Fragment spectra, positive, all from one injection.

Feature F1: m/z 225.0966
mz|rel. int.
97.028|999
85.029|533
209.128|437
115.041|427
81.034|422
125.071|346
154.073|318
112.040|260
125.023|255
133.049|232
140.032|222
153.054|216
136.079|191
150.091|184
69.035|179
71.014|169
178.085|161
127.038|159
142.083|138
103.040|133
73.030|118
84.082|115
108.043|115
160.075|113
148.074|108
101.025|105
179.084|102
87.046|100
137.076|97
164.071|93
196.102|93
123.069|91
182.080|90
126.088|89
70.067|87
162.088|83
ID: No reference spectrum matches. No formula scored well. By mass alone: 112.040 C5H6NO2+, 103.040 C4H7O3+, 85.029 C4H5O2+, 81.034 C5H5O+. Elutes at 0.4 min.

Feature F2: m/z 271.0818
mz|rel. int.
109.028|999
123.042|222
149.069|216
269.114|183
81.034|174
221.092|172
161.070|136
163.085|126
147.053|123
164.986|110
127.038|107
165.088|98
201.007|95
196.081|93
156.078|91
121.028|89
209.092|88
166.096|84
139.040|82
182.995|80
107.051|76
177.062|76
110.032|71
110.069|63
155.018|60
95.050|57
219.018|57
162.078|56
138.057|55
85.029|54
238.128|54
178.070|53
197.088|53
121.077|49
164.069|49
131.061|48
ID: Tentative composition C12H15O7+. Another ion of the same compound would help confirm this. Much of the strong signal is not assigned to this ion. Elutes at 0.6 min.

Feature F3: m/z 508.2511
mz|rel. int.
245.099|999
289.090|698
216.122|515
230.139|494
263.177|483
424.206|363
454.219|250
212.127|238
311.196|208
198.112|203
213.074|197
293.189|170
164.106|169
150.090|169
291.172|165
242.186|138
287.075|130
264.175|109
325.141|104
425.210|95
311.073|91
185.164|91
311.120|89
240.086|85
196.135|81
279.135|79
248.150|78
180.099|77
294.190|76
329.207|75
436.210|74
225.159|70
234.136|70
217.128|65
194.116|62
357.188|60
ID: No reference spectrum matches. No formula scored well. Precursor loses 3 H2O to 454.219. Elutes at 0.7 min.

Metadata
Source given for the study: food metagenome
Mass spectrometer: maXis
Sample: food category: food_source_plant; setting: liquid; extract: ethanol-water (9:1); material: Balsamic_vinegar; method: C18 reverse phase UHPLC, ESI positive, Bruker maXis impact HD
Project: GFOP - Food - Beverage - Data set 1
